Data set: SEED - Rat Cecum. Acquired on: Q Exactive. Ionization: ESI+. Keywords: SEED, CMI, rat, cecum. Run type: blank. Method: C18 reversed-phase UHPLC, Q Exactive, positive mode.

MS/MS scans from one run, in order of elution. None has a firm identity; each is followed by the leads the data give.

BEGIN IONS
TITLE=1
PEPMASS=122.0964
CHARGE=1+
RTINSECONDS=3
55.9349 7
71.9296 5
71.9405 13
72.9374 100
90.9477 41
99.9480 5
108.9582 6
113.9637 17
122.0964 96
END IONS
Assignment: Tentative composition C8H12N+. Some main peaks are unassigned, so the spectrum may be mixed.

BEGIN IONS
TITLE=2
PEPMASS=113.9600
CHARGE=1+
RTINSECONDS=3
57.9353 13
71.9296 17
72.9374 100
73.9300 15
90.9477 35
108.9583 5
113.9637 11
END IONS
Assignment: Likely inorganic or metal-containing ion. Confidence 0.80.

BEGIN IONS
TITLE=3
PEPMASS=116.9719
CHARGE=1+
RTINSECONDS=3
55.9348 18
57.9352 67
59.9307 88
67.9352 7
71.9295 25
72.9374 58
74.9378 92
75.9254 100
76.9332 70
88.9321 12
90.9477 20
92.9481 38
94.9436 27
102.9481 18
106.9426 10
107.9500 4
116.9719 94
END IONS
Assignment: Likely inorganic or metal-containing ion. Confidence 0.80.

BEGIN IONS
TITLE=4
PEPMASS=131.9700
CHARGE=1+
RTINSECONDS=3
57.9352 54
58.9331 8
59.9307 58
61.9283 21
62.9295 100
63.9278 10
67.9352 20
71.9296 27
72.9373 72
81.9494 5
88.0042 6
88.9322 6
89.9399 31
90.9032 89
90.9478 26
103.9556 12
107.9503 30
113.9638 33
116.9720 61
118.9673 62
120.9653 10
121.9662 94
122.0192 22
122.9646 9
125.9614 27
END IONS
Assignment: Likely inorganic or metal-containing ion. Confidence 0.80.

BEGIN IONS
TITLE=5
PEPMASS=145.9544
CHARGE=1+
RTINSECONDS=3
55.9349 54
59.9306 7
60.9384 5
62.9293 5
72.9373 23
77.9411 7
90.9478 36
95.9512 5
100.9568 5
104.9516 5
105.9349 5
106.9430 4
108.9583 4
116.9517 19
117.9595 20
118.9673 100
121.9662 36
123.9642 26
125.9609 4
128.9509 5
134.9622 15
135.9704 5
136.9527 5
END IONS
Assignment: Likely inorganic or metal-containing ion. Confidence 0.80.

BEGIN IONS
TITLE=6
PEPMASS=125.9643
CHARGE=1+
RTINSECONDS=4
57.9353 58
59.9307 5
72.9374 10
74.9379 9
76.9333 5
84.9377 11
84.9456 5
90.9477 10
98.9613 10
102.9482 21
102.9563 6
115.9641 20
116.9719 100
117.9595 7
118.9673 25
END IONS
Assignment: Likely inorganic or metal-containing ion. Confidence 0.80.

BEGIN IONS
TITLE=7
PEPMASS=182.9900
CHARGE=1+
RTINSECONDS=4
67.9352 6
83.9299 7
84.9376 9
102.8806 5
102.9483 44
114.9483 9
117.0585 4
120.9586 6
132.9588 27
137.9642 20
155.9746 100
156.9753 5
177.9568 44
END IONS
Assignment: Likely inorganic or metal-containing ion. Confidence 0.80.

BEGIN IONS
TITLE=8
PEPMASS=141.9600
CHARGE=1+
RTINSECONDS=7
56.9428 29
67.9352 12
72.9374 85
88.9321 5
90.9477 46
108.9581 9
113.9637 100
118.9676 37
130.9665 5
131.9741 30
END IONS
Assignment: Likely inorganic or metal-containing ion. Confidence 0.80.
